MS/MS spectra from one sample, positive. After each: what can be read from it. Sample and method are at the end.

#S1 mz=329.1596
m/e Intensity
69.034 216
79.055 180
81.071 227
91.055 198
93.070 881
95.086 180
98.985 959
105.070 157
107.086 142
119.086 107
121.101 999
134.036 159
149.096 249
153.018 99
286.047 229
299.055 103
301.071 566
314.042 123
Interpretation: Best ion formula, uncertain: C16H25O7+. Collision energy 27.5.
Peak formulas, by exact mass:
69.034: C4H5O+
79.055: C6H7+
81.071: C6H9+
91.055: C7H7+
93.070: C7H9+
95.086: C7H11+
105.070: C8H9+
107.086: C8H11+
119.086: C9H11+
121.101: C9H13+
134.036: C8H6O2+•
149.096: C10H13O+
153.018: C7H5O4+

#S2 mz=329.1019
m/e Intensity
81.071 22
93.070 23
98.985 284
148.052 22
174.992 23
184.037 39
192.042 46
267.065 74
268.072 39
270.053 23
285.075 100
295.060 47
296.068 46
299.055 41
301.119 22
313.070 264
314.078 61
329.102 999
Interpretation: The ion is C18H17O6+. Likely class: Isoflavonoids. Collision energy 27.5.
Peak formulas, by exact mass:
81.071: C6H9+
93.070: C7H9+
184.037: C8H8O5+•
192.042: C10H8O4+•
267.065: C16H11O4+ loss of C2H6O2
285.075: C16H13O5+ loss of C2H4O
295.060: C17H11O5+ loss of CH6O
296.068: C17H12O5+•
299.055: C16H11O6+ loss of C2H6
313.070: C17H13O6+ loss of CH4
329.102: C18H17O6+ (precursor)

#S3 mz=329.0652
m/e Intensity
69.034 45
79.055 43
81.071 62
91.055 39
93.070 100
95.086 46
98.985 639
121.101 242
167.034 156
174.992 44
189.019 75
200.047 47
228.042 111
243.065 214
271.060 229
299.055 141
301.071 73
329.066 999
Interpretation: Ion C17H13O7+, likely [M+H]+ of C17H12O7; structure open. Collision energy 27.5.
Peak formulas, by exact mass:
69.034: C4H5O+
79.055: C6H7+
91.055: C7H7+
167.034: C8H7O4+
228.042: C13H8O4+•
243.065: C14H11O4+ loss of C3H2O3
271.060: C15H11O5+ loss of C2H2O2
299.055: C16H11O6+ loss of CH2O
301.071: C16H13O6+ loss of CO
329.066: C17H13O7+ (precursor)

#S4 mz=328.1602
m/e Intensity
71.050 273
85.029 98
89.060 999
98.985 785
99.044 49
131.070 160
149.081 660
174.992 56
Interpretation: Low-mass fragments fit 149.081 C6H13O4+, 131.070 C6H11O3+, 89.060 C4H9O2+, 85.029 C4H5O2+. Commonly read as 89.060 (polyethylene glycol unit), though other structures fit. No confident formula. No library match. Collision energy 27.5.

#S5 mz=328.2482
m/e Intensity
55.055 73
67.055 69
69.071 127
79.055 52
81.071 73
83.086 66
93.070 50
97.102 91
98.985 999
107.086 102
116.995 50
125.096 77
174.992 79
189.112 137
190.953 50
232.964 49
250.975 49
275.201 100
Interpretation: Best ion formula, uncertain: C18H34NO4+. This spectrum alone may not be enough to confirm it. Some main peaks are unassigned, so the spectrum may be mixed. Collision energy 27.5.

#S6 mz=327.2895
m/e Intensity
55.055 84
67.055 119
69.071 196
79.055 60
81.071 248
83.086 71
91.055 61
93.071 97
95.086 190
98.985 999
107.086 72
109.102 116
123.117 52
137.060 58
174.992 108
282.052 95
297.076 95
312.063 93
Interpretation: Ion C20H39O3+, likely [M+H]+ of C20H38O3; structure open. Collision energy 27.5.

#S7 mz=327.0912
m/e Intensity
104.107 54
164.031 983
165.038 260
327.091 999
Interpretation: [M+Na]+ of C10H16N4O7; probably Vicine, Nc1nc(N)c(OC2OC(CO)C(O)C(O)C2O)c(=O)[nH]1 or a near isomer. Collision energy 27.5.
Possible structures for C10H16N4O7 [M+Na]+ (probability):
20% Vicine, Nc1nc(N)c(OC2OC(CO)C(O)C(O)C2O)c(=O)[nH]1
80% not listed
Peak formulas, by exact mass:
104.107: C5H14NO+
164.031: C3H6N3O5+
165.038: C4H6N4NaO2+
327.091: C10H16N4NaO7+ (precursor)

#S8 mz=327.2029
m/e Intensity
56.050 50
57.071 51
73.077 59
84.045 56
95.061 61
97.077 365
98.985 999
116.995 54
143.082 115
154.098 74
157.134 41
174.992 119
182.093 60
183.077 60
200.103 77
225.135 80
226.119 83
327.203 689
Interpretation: Low-mass fragments fit 154.098 C7H12N3O+, 143.082 C6H11N2O2+, 97.077 C5H9N2+. No confident formula. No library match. Collision energy 27.5.

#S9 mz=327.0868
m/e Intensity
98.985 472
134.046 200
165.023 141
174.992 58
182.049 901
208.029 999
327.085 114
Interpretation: [M+H]+ of C11H14N6O4S; best candidate, uncertain: CSc1nc(NC(=O)NC(C(=O)O)C(C)O)c2[nH]cnc2n1. Collision energy 27.5.
Possible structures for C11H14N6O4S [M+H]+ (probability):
52% CSc1nc(NC(=O)NC(C(=O)O)C(C)O)c2[nH]cnc2n1
48% not listed
Peak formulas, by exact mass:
134.046: C5H4N5+
165.023: C6H5N4S+
182.049: C6H8N5S+
208.029: C7H6N5OS+
327.085: C11H15N6O4S+ (precursor)

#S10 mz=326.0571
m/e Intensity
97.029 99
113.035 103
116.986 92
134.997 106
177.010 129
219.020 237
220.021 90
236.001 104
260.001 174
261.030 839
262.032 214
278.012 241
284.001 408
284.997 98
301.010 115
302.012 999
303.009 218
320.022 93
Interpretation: Low-mass fragments fit 113.035 C4H5N2O2+, 97.029 C5H5O2+. No confident formula. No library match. Collision energy 27.5.

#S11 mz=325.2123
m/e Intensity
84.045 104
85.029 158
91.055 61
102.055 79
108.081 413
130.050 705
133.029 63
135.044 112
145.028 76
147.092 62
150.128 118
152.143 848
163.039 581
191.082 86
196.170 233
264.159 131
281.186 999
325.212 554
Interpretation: Mass differences fit C5H7NO3 to 196.170. Low-mass fragments fit 152.143 C10H18N+, 150.128 C10H16N+, 147.092 C9H11N2+, 130.050 C5H8NO3+, 108.081 C7H10N+, 102.055 C4H8NO2+. No confident formula. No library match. Collision energy 27.5.

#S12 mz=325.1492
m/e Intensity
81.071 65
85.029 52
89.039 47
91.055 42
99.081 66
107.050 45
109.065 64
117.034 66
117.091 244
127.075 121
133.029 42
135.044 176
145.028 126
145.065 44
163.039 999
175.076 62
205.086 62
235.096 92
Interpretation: Ion C13H25O9+, likely [M+H]+ of C13H24O9; structure open. Collision energy 27.5.
Peak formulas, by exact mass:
81.071: C6H9+
85.029: C4H5O2+
89.039: C7H5+
91.055: C7H7+
99.081: C6H11O+
107.050: C7H7O+
109.065: C7H9O+
117.034: C8H5O+
117.091: C6H13O2+
127.075: C7H11O2+
133.029: C8H5O2+
135.044: C8H7O2+
145.028: C9H5O2+
145.065: C10H9O+
163.039: C9H7O3+
175.076: C11H11O2+
205.086: C12H13O3+
235.096: C13H15O4+ loss of H10O5

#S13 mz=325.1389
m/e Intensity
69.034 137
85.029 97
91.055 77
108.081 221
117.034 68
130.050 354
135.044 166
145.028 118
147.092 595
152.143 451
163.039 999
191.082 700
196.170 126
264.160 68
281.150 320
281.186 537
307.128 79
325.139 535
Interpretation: Best ion formula, uncertain: C15H21N2O6+. Collision energy 27.5.
Peak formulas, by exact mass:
69.034: C4H5O+
85.029: C4H5O2+
91.055: C7H7+
108.081: C7H10N+
117.034: C8H5O+
130.050: C5H8NO3+
135.044: C8H7O2+
145.028: C9H5O2+
147.092: C9H11N2+
152.143: C10H18N+
163.039: C9H7O3+
191.082: C10H11N2O2+
281.150: C14H21N2O4+ loss of CO2
325.139: C15H21N2O6+ (precursor)

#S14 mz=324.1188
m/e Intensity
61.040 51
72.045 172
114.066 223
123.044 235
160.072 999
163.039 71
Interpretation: Tentative formulas, best first: C14H18N3O6+, score 0.61. If right, neutral C14H17N3O6, [M+H]+. Assuming C14H18N3O6+: peaks explained: 163.039 C9H7O3+, 160.072 C5H10N3O3+, 123.044 C7H7O2+, 114.066 C4H8N3O+, 72.045 C3H6NO+. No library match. Collision energy 27.5.

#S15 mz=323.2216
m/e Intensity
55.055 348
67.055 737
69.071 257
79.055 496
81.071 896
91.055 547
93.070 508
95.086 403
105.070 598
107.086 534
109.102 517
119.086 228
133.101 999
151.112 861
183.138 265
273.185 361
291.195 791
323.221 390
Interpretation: Tentatively the lipid FA 18:4;O2 methyl ester (C19H30O4, [M+H]+). Collision energy 27.5.
Peak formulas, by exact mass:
55.055: C4H7+
67.055: C5H7+
69.071: C5H9+
79.055: C6H7+
81.071: C6H9+
91.055: C7H7+
93.070: C7H9+
95.086: C7H11+
105.070: C8H9+
107.086: C8H11+
109.102: C8H13+
119.086: C9H11+
133.101: C10H13+
151.112: C10H15O+
183.138: C11H19O2+
273.185: C18H25O2+ loss of CH6O2
291.195: C18H27O3+ loss of CH4O
323.221: C19H31O4+ (precursor)

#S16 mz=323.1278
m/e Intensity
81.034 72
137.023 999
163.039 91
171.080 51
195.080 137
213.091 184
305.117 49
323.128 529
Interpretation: [M+H]+ of C20H18O4; a weak lead is Kanzonol B, CC1(C)C=Cc2cc(C=CC(=O)c3ccc(O)cc3O)ccc2O1 or something close to it. Collision energy 27.5.
Possible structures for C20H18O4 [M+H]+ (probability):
32% Kanzonol B, CC1(C)C=Cc2cc(C=CC(=O)c3ccc(O)cc3O)ccc2O1
6% Abyssinone I, CC1(C)C=Cc2cc(C3CC(=O)c4ccc(O)cc4O3)ccc2O1
62% not listed
Peak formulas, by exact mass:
81.034: C5H5O+
137.023: C7H5O3+
163.039: C9H7O3+
171.080: C12H11O+
195.080: C14H11O+
213.091: C14H13O2+
305.117: C20H17O3+ loss of H2O
323.128: C20H19O4+ (precursor)

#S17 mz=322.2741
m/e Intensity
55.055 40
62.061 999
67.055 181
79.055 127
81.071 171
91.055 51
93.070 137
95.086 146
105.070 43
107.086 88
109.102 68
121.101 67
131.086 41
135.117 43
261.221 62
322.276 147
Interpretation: Tentatively the lipid NAE 18:3 (C20H35NO2, [M+H]+). Collision energy 27.5.
Peak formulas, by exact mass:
55.055: C4H7+
62.061: C2H8NO+
67.055: C5H7+
79.055: C6H7+
81.071: C6H9+
91.055: C7H7+
93.070: C7H9+
95.086: C7H11+
105.070: C8H9+
107.086: C8H11+
109.102: C8H13+
121.101: C9H13+
131.086: C10H11+
135.117: C10H15+
261.221: C18H29O+ loss of C2H7NO
322.276: C20H36NO2+ (precursor)

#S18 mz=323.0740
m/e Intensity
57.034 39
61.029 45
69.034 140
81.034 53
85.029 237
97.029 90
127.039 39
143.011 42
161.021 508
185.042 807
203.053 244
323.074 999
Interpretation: [M+Na]+ of C13H16O8; a weak lead is Benzoic acid + 1O, O-Hex, O=C(O)c1ccccc1OC1OC(CO)C(O)C(O)C1O or something close to it. Likely class: Organooxygen compounds. Collision energy 27.5.
Possible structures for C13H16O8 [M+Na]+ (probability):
13% Benzoic acid + 1O, O-Hex, O=C(O)c1ccccc1OC1OC(CO)C(O)C(O)C1O
6% glucosyl salicylate, O=C(OC1OC(CO)C(O)C(O)C1O)c1ccccc1O
81% not listed
Peak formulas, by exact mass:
57.034: C3H5O+
61.029: C2H5O2+
69.034: C4H5O+
81.034: C5H5O+
85.029: C4H5O2+
97.029: C5H5O2+
127.039: C6H7O3+
143.011: C7H4NaO2+
161.021: C7H6NaO3+
185.042: C6H10NaO5+
203.053: C6H12NaO6+
323.074: C13H16NaO8+ (precursor)

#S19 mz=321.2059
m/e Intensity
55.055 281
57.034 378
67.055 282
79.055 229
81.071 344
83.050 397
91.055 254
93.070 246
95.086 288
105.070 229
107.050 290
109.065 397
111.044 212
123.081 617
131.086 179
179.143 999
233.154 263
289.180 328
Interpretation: Tentatively the lipid FA 18:5;O2 methyl ester (C19H28O4, [M+H]+). Collision energy 27.5.
Peak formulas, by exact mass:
55.055: C4H7+
57.034: C3H5O+
67.055: C5H7+
79.055: C6H7+
81.071: C6H9+
83.050: C5H7O+
91.055: C7H7+
93.070: C7H9+
95.086: C7H11+
105.070: C8H9+
107.050: C7H7O+
109.065: C7H9O+
111.044: C6H7O2+
123.081: C8H11O+
131.086: C10H11+
179.143: C12H19O+
233.154: C15H21O2+ loss of C4H8O2
289.180: C18H25O3+ loss of CH4O

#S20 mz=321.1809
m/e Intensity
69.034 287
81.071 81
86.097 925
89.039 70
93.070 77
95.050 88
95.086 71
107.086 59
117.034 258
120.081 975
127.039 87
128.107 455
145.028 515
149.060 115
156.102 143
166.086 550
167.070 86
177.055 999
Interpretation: [M+H]+ of C17H24N2O4; a weak lead is CC(=O)NC(CC(C)C)C(=O)NC(Cc1ccccc1)C(=O)O or something close to it. Collision energy 27.5.
Possible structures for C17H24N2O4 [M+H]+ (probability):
26% CC(=O)NC(CC(C)C)C(=O)NC(Cc1ccccc1)C(=O)O
5% CC(=O)NC(Cc1ccccc1)C(=O)NC(CC(C)C)C(=O)O
69% not listed
Peak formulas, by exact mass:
69.034: C4H5O+
81.071: C6H9+
86.097: C5H12N+
89.039: C7H5+
93.070: C7H9+
95.050: C6H7O+
95.086: C7H11+
107.086: C8H11+
117.034: C8H5O+
120.081: C8H10N+
127.039: C6H7O3+
128.107: C7H14NO+
145.028: C9H5O2+
149.060: C9H9O2+
156.102: C8H14NO2+
166.086: C9H12NO2+
167.070: C9H11O3+
177.055: C10H9O3+

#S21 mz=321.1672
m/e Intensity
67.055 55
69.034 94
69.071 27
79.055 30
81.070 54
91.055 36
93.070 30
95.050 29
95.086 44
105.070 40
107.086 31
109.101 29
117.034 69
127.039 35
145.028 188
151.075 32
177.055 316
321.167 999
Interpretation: Low-mass fragments fit 127.039 C6H7O3+, 109.101 C8H13+, 107.086 C8H11+, 105.070 C8H9+, 95.086 C7H11+, 95.050 C6H7O+, 93.070 C7H9+, 91.055 C7H7+, 81.070 C6H9+, 79.055 C6H7+. No confident formula. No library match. Collision energy 27.5.

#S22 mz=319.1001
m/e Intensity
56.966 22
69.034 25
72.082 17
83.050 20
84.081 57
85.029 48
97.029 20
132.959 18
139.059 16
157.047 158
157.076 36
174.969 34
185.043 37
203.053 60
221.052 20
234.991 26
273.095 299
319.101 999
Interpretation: Mass differences fit CH2O2 to 273.095, C6H10O5 to 157.047. Low-mass fragments fit 97.029 C5H5O2+, 85.029 C4H5O2+. No confident formula. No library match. Collision energy 27.5.

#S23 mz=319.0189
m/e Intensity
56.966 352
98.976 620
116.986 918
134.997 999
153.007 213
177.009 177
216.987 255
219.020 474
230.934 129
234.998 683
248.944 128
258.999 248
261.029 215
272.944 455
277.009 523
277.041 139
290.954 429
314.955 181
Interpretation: Likely calcium adduct ion: CaC13H13NO4S+. Collision energy 27.5.

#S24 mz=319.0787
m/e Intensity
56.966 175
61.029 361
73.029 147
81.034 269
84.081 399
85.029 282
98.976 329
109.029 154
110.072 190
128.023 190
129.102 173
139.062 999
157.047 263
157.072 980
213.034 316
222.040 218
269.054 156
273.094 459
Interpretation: Low-mass fragments fit 139.062 C5H7N4O+, 129.102 C6H13N2O+, 110.072 C5H8N3+, 109.029 C6H5O2+, 85.029 C4H5O2+, 84.081 C5H10N+. Commonly read as 110.072 (histidine immonium), 84.081 (lysine or pipecolate immonium), though other structures fit. No confident formula. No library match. Collision energy 27.5.

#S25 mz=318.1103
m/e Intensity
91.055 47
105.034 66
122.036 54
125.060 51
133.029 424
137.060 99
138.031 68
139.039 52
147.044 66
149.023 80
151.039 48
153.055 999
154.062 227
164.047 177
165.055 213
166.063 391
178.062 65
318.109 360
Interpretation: Low-mass fragments fit 153.055 C8H9O3+, 139.039 C7H7O3+, 137.060 C8H9O2+, 125.060 C7H9O2+. Tentative formulas, best first: C14H21ClNO5+, score 0.09. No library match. Collision energy 27.5.

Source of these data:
Species named by the depositors: Wisteria sinensis
MS platform: Q Exactive
Title: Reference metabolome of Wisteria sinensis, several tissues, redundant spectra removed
